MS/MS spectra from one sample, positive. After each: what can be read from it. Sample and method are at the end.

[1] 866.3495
460.2031|1.00
866.3465|0.78 (precursor)
227.1031|0.33
284.1233|0.27
690.2648|0.24 (C25H40N9O14+ loss of C11H12O2)
761.3075|0.23 (C33H45N8O13+ loss of C3H7NO3)
199.1061|0.20
407.1538|0.20
461.2039|0.16
633.2534|0.16
442.1874|0.15
207.1144|0.14
355.1605|0.14
762.3094|0.14 (C30H48N7O16+ loss of C6H4N2)
Assignment: Best ion formula, uncertain: C36H52N9O16+. Estimated probability 0.65. It comes off at 2.8 min.

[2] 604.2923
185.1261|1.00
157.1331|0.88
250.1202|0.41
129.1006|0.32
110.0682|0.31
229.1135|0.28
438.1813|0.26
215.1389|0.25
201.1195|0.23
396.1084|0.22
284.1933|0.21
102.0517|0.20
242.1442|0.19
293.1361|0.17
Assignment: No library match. No formula scored well. It comes off at 3.7 min.

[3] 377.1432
243.0858|1.00
377.1431|0.42 (precursor)
110.0722|0.37
129.1028|0.27 (C6H13N2O+)
244.0879|0.26
175.1031|0.19
120.0776|0.17
311.1704|0.17
172.0868|0.17 (C10H10N3+)
342.1240|0.16
121.0829|0.16
143.1171|0.15 (C7H15N2O+)
259.0909|0.15 (C10H15N2O6+ loss of C7H6N2)
189.0853|0.15 (C7H13N2O4+ loss of C10H8N2O2)
Assignment: Tentatively Riboflavin, Cc1cc2nc3c(=O)[nH]c(=O)nc-3n(CC(O)C(O)C(O)CO)c2cc1C (C17H20N4O6, [M+H]+). Class: Pteridines and derivatives. Estimated probability 0.58. It comes off at 2.8 min.
Structure candidates for C17H20N4O6 [M+H]+, most likely first: Riboflavin, Cc1cc2nc3c(=O)[nH]c(=O)nc-3n(CC(O)C(O)C(O)CO)c2cc1C, p=0.58 | Cc1ccc2c(nc3c(=O)[nH]c(=O)nc-3n2CC(O)C(O)C(O)CO)c1C, p=0.10 | other, p=0.32

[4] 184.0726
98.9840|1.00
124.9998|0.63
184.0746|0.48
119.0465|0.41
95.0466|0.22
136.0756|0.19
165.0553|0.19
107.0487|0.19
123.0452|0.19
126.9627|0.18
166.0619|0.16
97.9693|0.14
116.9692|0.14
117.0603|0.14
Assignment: Best ion formula, uncertain: C5H15NO4P+. It comes off at 0.6 min.

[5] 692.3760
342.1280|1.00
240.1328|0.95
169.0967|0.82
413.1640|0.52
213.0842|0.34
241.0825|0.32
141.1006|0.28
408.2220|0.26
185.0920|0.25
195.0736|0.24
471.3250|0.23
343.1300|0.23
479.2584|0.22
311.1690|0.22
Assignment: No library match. No formula scored well. It comes off at 3.0 min.

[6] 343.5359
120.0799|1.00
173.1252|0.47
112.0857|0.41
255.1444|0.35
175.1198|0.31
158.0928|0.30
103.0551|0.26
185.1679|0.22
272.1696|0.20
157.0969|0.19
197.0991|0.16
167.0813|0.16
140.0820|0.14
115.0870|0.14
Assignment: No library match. No formula scored well. Fragments with one fitting formula: 120.0799 C8H10N+, 115.0870 C5H11N2O+, 112.0857 C5H10N3+. Possible markers: 120.0799 (phenylalanine immonium). It comes off at 3.6 min.

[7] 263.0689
142.0311|1.00 (C6H8NOS+ loss of C3H7NO4)
114.0352|0.25
97.0112|0.21 (C5H5S+ loss of C4H10N2O5)
136.9280|0.19
199.9513|0.18
120.0792|0.18
143.0365|0.14
116.0158|0.12 (C4H6NOS+ loss of C5H9NO4)
121.0822|0.12
124.0230|0.11 (C2H6NO5+ loss of C7H9NS)
144.0252|0.10
219.9500|0.10
197.9534|0.10
213.1004|0.10
Assignment: Best ion formula, uncertain: C9H15N2O5S+. Estimated probability 0.52. It comes off at 0.5 min.

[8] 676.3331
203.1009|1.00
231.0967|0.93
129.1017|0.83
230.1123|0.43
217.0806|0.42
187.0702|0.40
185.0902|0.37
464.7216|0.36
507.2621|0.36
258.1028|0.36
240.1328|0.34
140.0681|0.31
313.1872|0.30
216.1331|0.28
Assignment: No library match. No formula scored well. It comes off at 3.1 min.

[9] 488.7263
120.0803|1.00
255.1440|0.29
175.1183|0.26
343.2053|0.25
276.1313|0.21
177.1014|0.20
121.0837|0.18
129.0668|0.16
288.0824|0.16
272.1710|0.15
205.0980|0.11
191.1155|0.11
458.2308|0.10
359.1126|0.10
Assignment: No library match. No formula scored well. Fragments with one fitting formula: 120.0803 C8H10N+. Possible markers: 120.0803 (phenylalanine immonium). It comes off at 2.5 min.

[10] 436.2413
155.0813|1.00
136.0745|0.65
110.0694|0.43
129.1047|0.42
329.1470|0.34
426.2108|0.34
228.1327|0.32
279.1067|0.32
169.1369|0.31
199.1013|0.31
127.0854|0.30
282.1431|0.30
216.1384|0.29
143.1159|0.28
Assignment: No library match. No formula scored well. It comes off at 3.3 min.

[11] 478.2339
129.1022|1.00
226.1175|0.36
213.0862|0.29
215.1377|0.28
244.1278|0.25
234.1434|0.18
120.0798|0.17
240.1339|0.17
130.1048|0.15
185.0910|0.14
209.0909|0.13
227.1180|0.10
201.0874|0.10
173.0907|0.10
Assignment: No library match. No formula scored well. Fragments with one fitting formula: 129.1022 C6H13N2O+, 120.0798 C8H10N+. Possible markers: 120.0798 (phenylalanine immonium). It comes off at 3.7 min.

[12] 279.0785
148.0757|1.00 (C9H10NO+ loss of C4H5NO2S)
190.0314|0.85 (C10H8NOS+ loss of C3H7NO2)
132.0090|0.47
146.0604|0.40 (C9H8NO+ loss of C4H7NO2S)
192.0511|0.39 (C9H8N2O3+•)
134.0575|0.30
120.0804|0.26 (C8H10N+ loss of C5H5NO3S)
173.0297|0.24 (C10H7NS+•)
100.0222|0.23 (C4H6NS+ loss of C9H9NO3)
191.0329|0.23
174.0790|0.21 (C10H10N2O+•)
159.0666|0.20 (C10H9NO+•)
149.0742|0.18
103.0543|0.18 (C8H7+ loss of C5H8N2O3S)
Assignment: Tentatively O=C(O)C1CSC(Cc2c[nH]c3ccc(O)cc23)N1 (C13H14N2O3S, [M+H]+). Estimated probability 0.54. It comes off at 1.1 min.
Structure candidates for C13H14N2O3S [M+H]+, most likely first: O=C(O)C1CSC(Cc2c[nH]c3ccc(O)cc23)N1, p=0.54 | other, p=0.46

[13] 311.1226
136.0744|1.00 (C8H10NO+ loss of C6H9NO5)
165.0551|0.65 (C9H9O3+ loss of C5H10N2O3)
123.0441|0.45 (C7H7O2+ loss of C7H12N2O4)
119.0492|0.43 (C8H7O+ loss of C6H12N2O5)
147.0423|0.38
120.0832|0.35
202.0860|0.30 (C12H12NO2+ loss of C2H7NO4)
213.1235|0.26 (C10H17N2O3+ loss of C4H2O3)
180.0874|0.23
203.0901|0.22 (C9H15O5+ loss of C5H4N2O)
248.0862|0.19
116.0692|0.14
182.0798|0.14 (C9H12NO3+ loss of C5H7NO3)
130.0509|0.14
Assignment: Likely Glutamyltyrosine, NC(CCC(=O)NC(Cc1ccc(O)cc1)C(=O)O)C(=O)O or a close isomer (C14H18N2O6, [M+H]+). Class: Carboxylic acids and derivatives. Estimated probability 0.76. It comes off at 0.6 min.
Structure candidates for C14H18N2O6 [M+H]+, most likely first: Glutamyltyrosine, NC(CCC(=O)NC(Cc1ccc(O)cc1)C(=O)O)C(=O)O, p=0.47 | tyrosylglutamic acid, NC(Cc1ccc(O)cc1)C(=O)NC(CCC(=O)O)C(=O)O, p=0.04 | alpha-Glutamyl-Tyrosine, NC(CCC(=O)O)C(=O)NC(Cc1ccc(O)cc1)C(=O)O, p=0.04 | other, p=0.45

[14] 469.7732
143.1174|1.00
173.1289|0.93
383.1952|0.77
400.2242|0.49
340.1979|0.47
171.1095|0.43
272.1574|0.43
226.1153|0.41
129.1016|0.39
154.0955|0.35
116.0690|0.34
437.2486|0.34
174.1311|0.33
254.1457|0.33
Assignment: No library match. No formula scored well. It comes off at 2.9 min.

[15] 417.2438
417.2442|1.00 (precursor)
175.1186|0.86 (C6H15N4O2+)
158.0906|0.31
271.1733|0.24 (C7H23N6O5+ loss of C10H10O)
130.0941|0.21
399.2374|0.17
173.1287|0.13 (C8H17N2O2+)
156.1122|0.13 (C7H14N3O+)
225.1224|0.12 (C11H17N2O3+ loss of C6H16N4O3)
155.1200|0.11
116.0705|0.10 (C5H10NO2+)
382.1980|0.09
197.1291|0.09
387.2361|0.09 (C16H31N6O5+ loss of CH2O)
Assignment: Best ion formula, uncertain: C17H33N6O6+. Estimated probability 0.59. It comes off at 0.8 min.
Structure candidates for C17H32N6O6 [M+H]+, most likely first: CC(C)CC(NC(=O)CCC(N)C(=O)O)C(=O)NC(CCCN=C(N)N)C(=O)O, p=0.16 | glutamylisoleucylarginine, CCC(C)C(NC(=O)C(N)CCC(=O)O)C(=O)NC(CCCN=C(N)N)C(=O)O, p=0.14 | glutamylleucylarginine, CC(C)CC(NC(=O)C(N)CCC(=O)O)C(=O)NC(CCCN=C(N)N)C(=O)O, p=0.04 | leucylglutamylarginine, CC(C)CC(N)C(=O)NC(CCC(=O)O)C(=O)NC(CCCN=C(N)N)C(=O)O, p=0.03 | other, p=0.63

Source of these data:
Species: Mus musculus
Mass spectrometer: maXis
Preparation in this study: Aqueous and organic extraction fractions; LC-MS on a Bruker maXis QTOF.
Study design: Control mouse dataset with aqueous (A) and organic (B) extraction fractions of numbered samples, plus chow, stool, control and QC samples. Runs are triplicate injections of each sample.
Run details: extract: aqueous
Study: Mouse dataset
MassIVE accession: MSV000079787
